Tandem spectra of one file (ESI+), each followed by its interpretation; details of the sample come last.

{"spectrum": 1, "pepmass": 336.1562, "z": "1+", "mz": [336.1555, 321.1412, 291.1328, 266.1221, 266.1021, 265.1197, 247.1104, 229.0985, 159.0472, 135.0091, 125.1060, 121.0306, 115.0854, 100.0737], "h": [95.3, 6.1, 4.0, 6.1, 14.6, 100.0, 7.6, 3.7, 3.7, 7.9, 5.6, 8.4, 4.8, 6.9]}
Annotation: Tentative formulas, best first: C13H26N3O5S+ (47% of fragment height). Fragments with one fitting formula: 125.1060 C7H13N2+. RT 360 s. CE 24.

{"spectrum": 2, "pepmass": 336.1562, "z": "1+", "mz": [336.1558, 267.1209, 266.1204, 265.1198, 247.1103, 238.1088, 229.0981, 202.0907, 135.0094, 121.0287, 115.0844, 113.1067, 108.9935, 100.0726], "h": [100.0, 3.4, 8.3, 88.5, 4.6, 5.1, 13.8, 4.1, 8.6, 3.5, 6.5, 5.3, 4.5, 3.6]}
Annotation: Tentative formulas, best first: C15H23N5O2P+ (55% of fragment height). Fragments with one fitting formula: 113.1067 C6H13N2+. RT 381 s. CE 24.

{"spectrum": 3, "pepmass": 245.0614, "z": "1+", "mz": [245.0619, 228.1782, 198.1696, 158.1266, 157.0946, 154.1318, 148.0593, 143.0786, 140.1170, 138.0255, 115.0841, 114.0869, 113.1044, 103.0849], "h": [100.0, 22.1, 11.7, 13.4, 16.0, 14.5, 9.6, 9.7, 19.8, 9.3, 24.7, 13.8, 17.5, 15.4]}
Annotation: Unknown. RT 379 s. CE 17.

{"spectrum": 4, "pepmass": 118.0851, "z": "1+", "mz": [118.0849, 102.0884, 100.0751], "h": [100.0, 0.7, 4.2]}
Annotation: Best ion formula, uncertain: C5H12NO2+. A better scan would help confirm this. RT 371 s. CE 7.
Peak formulas, by exact mass: 100.0751 C5H10NO+; 118.0849 C5H12NO2+ (precursor)

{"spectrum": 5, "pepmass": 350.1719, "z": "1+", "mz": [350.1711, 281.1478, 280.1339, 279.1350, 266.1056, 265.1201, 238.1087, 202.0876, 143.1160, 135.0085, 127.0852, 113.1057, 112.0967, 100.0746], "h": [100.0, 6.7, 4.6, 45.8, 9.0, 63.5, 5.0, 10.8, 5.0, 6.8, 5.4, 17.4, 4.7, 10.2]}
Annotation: Likely iron adduct ion: FeC15H34O5+. RT 333 s. CE 26.

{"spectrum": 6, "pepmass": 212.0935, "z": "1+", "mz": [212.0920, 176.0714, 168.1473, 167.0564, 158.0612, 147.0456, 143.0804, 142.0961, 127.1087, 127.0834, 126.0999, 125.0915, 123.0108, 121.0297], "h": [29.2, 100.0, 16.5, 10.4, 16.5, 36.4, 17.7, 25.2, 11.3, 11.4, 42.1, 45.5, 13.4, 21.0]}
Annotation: Precursor loses 2 H2O to 176.0714, 3 H2O to 158.0612, C3H9NO2 to 121.0297. RT 353 s. CE 14.5.

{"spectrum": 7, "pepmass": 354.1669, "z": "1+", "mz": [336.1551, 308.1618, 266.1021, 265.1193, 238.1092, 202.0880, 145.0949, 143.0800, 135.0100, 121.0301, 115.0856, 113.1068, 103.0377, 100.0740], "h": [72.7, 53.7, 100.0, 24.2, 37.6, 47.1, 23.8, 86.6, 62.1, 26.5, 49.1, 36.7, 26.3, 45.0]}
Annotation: Precursor loses H2O to 336.1551, CH2O2 to 308.1618. Fragments with one fitting formula: 143.0800 C6H11N2O2+, 115.0856 C5H11N2O+, 103.0377 C4H7O3+. RT 376 s. CE 26.

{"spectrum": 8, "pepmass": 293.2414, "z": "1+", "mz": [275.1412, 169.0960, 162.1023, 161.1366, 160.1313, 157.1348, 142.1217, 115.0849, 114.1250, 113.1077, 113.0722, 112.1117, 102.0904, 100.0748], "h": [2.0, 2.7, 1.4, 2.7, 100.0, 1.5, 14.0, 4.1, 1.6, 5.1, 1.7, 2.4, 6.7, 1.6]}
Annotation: Tentatively Edetol, CC(O)CN(CCN(CC(C)O)CC(C)O)CC(C)O (C14H32N2O4, [M+H]+). Likely class: Organonitrogen compounds. RT 347 s. CE 21.
Ranked candidates for C14H32N2O4 [M+H]+: Edetol, CC(O)CN(CCN(CC(C)O)CC(C)O)CC(C)O 0.52; other 0.48
Peak formulas, by exact mass: 102.0904 C5H12NO+; 115.0849 C5H11N2O+; 142.1217 C8H16NO+; 160.1313 C8H18NO2+

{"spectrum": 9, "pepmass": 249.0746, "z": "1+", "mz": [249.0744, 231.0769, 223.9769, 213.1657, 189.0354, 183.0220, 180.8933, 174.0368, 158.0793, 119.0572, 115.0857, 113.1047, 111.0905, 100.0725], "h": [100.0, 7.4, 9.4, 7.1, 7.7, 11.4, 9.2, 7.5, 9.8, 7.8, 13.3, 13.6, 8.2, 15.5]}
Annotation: Fragments with one fitting formula: 158.0793 C7H12NO3+, 115.0857 C5H11N2O+, 111.0905 C6H11N2+. RT 361 s. CE 17.

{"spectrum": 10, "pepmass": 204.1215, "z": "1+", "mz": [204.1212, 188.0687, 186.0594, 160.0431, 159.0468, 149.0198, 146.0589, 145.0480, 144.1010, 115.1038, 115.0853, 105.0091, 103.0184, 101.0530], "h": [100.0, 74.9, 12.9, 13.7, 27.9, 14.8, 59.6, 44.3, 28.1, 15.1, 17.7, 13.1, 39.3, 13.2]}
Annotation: Best ion formula, uncertain: C9H18NO4+. Some main peaks are unassigned, so the spectrum may be mixed. RT 365 s. CE 14.

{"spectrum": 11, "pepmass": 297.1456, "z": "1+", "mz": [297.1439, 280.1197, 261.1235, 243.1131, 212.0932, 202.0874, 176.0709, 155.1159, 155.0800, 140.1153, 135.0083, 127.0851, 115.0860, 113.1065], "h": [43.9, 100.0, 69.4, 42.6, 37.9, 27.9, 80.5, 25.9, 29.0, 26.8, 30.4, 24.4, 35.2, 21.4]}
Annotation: Precursor loses 2 H2O to 261.1235, 3 H2O to 243.1131. Fragments with one fitting formula: 127.0851 C6H11N2O+, 115.0860 C5H11N2O+, 113.1065 C6H13N2+. RT 378 s. CE 21.

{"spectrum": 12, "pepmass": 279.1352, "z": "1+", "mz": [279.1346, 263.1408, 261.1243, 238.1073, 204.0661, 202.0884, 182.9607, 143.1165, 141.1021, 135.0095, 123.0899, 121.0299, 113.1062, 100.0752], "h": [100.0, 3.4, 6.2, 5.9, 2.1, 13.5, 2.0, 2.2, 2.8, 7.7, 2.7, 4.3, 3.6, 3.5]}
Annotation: Precursor loses H2O to 261.1243. Fragments with one fitting formula: 143.1165 C7H15N2O+, 113.1062 C6H13N2+. RT 345 s. CE 20.

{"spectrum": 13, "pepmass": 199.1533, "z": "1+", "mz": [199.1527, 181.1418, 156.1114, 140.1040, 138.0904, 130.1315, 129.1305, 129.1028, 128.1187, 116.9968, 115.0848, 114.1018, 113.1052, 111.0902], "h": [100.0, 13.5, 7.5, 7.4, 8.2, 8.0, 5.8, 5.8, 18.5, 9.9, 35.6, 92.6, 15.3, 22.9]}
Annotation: Precursor loses H2O to 181.1418. Fragments with one fitting formula: 156.1114 C7H14N3O+, 138.0904 C8H12NO+, 114.1018 C5H12N3+, 111.0902 C6H11N2+. RT 346 s. CE 13.

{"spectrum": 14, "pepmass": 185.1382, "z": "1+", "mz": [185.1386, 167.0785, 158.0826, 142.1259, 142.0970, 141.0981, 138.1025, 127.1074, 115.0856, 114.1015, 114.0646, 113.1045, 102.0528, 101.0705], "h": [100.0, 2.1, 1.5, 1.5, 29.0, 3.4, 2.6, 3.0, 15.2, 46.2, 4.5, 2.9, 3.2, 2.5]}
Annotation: Best ion formula, uncertain: C8H17N4O+. This ion alone may not settle the call. RT 381 s. CE 12.
Peak formulas, by exact mass: 101.0705 C4H9N2O+; 114.0646 C4H8N3O+; 114.1015 C5H12N3+; 115.0856 C5H11N2O+; 142.0970 C6H12N3O+; 185.1386 C8H17N4O+ (precursor)

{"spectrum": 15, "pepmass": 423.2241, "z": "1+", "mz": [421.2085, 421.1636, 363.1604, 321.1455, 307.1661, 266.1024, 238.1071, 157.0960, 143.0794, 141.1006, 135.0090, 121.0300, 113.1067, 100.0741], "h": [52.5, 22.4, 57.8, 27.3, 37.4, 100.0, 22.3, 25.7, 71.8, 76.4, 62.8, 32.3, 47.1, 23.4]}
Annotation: Fragments with one fitting formula: 157.0960 C7H13N2O2+, 141.1006 C7H13N2O+. RT 379 s. CE 31.

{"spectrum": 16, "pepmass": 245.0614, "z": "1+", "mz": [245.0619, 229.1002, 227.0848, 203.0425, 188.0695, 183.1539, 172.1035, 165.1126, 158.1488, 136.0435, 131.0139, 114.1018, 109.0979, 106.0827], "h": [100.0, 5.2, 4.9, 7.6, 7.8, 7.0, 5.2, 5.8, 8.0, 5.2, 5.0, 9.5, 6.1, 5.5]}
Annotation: No annotation. RT 336 s. CE 17.

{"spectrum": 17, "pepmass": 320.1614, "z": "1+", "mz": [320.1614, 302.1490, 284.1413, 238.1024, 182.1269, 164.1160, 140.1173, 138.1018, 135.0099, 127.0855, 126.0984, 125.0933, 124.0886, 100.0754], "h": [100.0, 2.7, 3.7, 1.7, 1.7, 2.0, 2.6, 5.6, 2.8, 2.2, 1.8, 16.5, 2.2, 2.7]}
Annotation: Fragments with one fitting formula: 140.1173 C7H14N3+, 127.0855 C6H11N2O+. RT 375 s. CE 23.

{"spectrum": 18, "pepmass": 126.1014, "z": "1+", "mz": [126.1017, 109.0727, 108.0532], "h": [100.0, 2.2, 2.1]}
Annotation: The ion is C6H12N3+. A better scan would help confirm this. RT 376 s. CE 8.

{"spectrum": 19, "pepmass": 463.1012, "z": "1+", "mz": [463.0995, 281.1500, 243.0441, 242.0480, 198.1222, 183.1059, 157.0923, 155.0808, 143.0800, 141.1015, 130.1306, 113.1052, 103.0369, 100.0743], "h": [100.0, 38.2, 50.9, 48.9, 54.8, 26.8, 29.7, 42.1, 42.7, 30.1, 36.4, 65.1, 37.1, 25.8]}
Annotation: Fragments with one fitting formula: 143.0800 C6H11N2O2+, 100.0743 C5H10NO+. RT 326 s. CE 35.

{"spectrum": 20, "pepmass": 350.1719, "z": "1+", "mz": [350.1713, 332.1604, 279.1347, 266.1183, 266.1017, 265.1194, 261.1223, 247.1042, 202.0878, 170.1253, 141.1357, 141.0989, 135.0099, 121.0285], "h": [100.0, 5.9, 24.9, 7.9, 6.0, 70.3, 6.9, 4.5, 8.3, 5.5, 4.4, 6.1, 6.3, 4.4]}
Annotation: Likely iron adduct ion: FeC15H34O5+. RT 378 s. CE 26.

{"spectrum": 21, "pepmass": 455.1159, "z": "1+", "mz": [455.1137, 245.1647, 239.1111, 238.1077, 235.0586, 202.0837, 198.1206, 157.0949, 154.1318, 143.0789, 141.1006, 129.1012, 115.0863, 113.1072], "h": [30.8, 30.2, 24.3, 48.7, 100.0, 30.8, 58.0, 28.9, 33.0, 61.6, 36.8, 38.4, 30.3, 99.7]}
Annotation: Fragments with one fitting formula: 141.1006 C7H13N2O+, 129.1012 C6H13N2O+. RT 353 s. CE 34.

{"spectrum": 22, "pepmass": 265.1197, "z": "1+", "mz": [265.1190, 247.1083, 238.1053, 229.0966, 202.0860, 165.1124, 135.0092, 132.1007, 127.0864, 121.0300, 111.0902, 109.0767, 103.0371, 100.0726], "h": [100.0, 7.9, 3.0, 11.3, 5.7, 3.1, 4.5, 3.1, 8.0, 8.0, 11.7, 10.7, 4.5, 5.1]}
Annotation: Precursor loses H2O to 247.1083. Fragments with one fitting formula: 132.1007 C6H14NO2+, 111.0902 C6H11N2+. RT 333 s. CE 19.

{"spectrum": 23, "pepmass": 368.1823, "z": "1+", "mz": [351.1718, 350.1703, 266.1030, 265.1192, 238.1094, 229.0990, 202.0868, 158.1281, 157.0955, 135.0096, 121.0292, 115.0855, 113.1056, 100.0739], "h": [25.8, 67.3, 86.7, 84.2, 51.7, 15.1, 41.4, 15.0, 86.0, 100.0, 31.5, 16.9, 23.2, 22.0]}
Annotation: Tentative formulas, best first: C14H30N3O6S+ (59% of fragment height). Precursor loses H2O to 350.1703. Fragments with one fitting formula: 157.0955 C7H13N2O2+, 115.0855 C5H11N2O+. RT 379 s. CE 27.

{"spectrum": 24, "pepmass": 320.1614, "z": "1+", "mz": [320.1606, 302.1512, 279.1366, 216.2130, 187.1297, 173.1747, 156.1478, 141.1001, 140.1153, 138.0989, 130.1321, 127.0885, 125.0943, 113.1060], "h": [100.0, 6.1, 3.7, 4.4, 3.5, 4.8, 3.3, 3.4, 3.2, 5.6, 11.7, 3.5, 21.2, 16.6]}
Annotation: Precursor loses H2O to 302.1512. Fragments with one fitting formula: 156.1478 C8H18N3+, 113.1060 C6H13N2+. RT 342 s. CE 23.

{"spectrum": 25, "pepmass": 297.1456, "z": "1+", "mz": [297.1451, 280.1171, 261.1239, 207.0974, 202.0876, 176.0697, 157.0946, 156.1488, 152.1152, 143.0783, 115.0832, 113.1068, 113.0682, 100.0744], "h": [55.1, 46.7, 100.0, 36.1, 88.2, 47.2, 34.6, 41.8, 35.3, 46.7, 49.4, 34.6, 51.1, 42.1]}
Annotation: Precursor loses 2 H2O to 261.1239. Fragments with one fitting formula: 100.0744 C5H10NO+. RT 332 s. CE 21.

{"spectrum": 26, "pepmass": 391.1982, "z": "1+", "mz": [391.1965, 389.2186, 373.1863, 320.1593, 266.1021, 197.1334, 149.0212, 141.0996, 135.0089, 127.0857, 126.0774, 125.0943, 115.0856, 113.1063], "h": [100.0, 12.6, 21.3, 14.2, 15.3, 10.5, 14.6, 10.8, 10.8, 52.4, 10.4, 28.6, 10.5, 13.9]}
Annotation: Precursor loses H2O to 373.1863. Fragments with one fitting formula: 127.0857 C6H11N2O+, 115.0856 C5H11N2O+, 113.1063 C6H13N2+. RT 382 s. CE 29.

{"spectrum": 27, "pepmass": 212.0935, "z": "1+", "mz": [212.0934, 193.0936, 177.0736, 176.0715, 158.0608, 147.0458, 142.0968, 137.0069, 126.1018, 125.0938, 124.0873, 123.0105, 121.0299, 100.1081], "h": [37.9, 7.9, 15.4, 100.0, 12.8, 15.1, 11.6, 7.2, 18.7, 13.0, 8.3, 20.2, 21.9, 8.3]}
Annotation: Precursor loses 2 H2O to 176.0715, 3 H2O to 158.0608, C3H9NO2 to 121.0299. Fragments with one fitting formula: 126.1018 C6H12N3+. RT 375 s. CE 14.5.

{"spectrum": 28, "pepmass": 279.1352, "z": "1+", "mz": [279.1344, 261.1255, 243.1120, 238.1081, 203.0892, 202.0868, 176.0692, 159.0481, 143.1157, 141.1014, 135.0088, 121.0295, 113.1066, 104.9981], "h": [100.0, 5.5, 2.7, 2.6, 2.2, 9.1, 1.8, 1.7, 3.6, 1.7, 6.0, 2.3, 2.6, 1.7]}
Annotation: Fragments with one fitting formula: 113.1066 C6H13N2+. RT 378 s. CE 20.

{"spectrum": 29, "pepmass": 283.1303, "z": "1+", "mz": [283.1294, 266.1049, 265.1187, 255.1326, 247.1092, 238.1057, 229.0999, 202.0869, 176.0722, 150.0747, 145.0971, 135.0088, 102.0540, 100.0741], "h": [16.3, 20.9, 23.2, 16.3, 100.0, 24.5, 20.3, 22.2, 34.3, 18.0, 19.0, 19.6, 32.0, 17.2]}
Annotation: C10H23N2O5S+; most likely C10H22N2O5S as [M+H]+. No structure assigned. RT 354 s. CE 20.
Peak formulas, by exact mass: 100.0741 C5H10NO+; 102.0540 C4H8NO2+; 135.0088 C4H7O3S+; 150.0747 C5H12NO4+; 176.0722 C7H14NO2S+; 202.0869 C9H16NO2S+; 247.1092 C10H19N2O3S+; 265.1187 C10H21N2O4S+; 283.1294 C10H23N2O5S+ (precursor)

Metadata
Species: Homo sapiens
Mass spectrometer: Agilent 6550 QTOF
Sample: method: HILIC positive mode; clinical group: unexplained infertility; material: follicular fluid; fertility status: UI; sample source: Follicular fluid
Dataset: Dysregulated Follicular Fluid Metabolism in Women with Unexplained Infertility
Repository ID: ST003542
